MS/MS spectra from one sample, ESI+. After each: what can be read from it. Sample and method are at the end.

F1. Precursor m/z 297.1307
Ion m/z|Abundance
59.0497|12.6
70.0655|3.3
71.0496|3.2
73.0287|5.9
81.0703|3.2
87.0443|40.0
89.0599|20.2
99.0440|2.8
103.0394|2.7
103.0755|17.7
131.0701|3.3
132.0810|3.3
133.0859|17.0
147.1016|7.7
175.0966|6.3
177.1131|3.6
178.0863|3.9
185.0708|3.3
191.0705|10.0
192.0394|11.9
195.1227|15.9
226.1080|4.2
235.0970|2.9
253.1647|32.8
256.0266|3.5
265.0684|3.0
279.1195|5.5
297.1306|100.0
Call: Losses from the precursor: H2O to 279.1195. Ion C13H22NaO6+, likely [M+Na]+ of C13H22O6; structure open. This scan alone may not settle the call. Estimated probability 0.88. Elutes at 1.7 min.

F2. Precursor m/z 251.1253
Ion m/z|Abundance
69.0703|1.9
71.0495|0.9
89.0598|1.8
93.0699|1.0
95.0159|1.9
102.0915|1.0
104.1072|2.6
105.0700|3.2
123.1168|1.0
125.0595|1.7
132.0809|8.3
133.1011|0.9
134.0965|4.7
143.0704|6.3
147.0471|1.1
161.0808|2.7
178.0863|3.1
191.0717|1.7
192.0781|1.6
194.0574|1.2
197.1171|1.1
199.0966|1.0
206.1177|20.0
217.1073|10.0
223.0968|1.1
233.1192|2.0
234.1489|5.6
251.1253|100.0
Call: Ion formula probably C12H20NaO4+. Elutes at 1.7 min.

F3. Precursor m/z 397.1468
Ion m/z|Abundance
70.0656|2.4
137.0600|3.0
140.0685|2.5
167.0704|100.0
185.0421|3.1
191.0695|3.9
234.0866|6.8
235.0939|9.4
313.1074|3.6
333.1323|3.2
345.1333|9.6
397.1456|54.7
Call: Fragments: 235.0939 C11H16NaO4+, 167.0704 C9H11O3+. Tentatively Dihydrosyringin, COc1cc(CCCO)cc(OC)c1OC1OC(CO)C(O)C(O)C1O or a related isomer (C17H26O9, [M+Na]+). Estimated probability 0.51. Elutes at 1.7 min.
Candidates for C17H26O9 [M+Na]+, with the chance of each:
- Dihydrosyringin, COc1cc(CCCO)cc(OC)c1OC1OC(CO)C(O)C(O)C1O: 0.41
- other: 0.59

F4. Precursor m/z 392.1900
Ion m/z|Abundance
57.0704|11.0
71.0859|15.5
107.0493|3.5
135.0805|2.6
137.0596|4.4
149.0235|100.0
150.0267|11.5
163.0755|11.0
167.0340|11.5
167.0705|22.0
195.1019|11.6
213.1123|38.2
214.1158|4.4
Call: Tentatively Dihydrosyringin, COc1cc(CCCO)cc(OC)c1OC1OC(CO)C(O)C(O)C1O or a related isomer (C17H26O9, [M+NH4]+). Estimated probability 0.52. Elutes at 1.7 min.
Candidates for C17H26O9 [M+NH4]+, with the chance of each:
- Dihydrosyringin, COc1cc(CCCO)cc(OC)c1OC1OC(CO)C(O)C(O)C1O: 0.34
- other: 0.66

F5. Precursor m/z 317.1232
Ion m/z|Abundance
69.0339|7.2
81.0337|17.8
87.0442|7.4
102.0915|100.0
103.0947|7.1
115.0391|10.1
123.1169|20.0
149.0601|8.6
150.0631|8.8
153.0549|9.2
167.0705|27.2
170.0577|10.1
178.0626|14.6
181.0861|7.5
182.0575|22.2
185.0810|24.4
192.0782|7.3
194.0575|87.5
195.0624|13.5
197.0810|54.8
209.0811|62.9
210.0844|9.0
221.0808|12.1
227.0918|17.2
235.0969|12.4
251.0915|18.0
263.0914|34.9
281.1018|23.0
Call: Losses from the precursor: 2 H2O to 281.1018, 3 H2O to 263.0914, C5H8O4 to 185.0810. Ion C14H21O8+, likely [M+H]+ of C14H20O8; structure open. Estimated probability 0.95. Elutes at 1.7 min.

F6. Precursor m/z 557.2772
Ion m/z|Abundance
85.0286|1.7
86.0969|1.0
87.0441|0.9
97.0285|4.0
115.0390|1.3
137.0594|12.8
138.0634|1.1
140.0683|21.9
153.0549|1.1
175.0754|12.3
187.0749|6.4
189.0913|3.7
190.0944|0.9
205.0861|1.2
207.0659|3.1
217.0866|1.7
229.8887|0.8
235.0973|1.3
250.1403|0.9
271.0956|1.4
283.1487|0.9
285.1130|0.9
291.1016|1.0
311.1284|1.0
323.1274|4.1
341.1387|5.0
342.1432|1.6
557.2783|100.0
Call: By mass alone: 115.0390 C5H7O3+, 85.0286 C4H5O2+. No confident formula. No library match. Elutes at 1.7 min.

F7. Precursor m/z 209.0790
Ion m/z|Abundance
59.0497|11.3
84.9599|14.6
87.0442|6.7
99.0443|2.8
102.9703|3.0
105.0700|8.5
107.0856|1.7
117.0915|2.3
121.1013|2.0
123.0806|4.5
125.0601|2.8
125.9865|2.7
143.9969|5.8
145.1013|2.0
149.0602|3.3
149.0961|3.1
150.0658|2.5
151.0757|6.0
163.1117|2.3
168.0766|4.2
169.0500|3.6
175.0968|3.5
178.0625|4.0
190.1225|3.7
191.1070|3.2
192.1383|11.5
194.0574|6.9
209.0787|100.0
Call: Ion formula probably C9H14NaO4+. This scan alone may not settle the call. Elutes at 1.7 min.

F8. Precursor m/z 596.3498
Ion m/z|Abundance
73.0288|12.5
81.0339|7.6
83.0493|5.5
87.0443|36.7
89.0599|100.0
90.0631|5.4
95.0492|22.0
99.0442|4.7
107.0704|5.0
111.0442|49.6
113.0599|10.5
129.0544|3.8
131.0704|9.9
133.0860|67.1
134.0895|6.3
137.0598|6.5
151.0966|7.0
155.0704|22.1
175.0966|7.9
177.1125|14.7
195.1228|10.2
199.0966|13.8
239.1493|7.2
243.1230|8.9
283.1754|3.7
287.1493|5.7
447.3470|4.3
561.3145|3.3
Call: By mass alone: 107.0704 C4H11O3+, 89.0599 C4H9O2+, 87.0443 C4H7O2+, 73.0288 C3H5O2+. Commonly read as 89.0599 (polyethylene glycol unit), though other structures fit. No confident formula. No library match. Elutes at 1.8 min.

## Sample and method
Organism: Homo sapiens
Instrument: Q Exactive
Sample: time: day 5; material: feces; method: C18 reverse phase, positive ESI, Q Exactive; extract: ethanol-water (9:1)
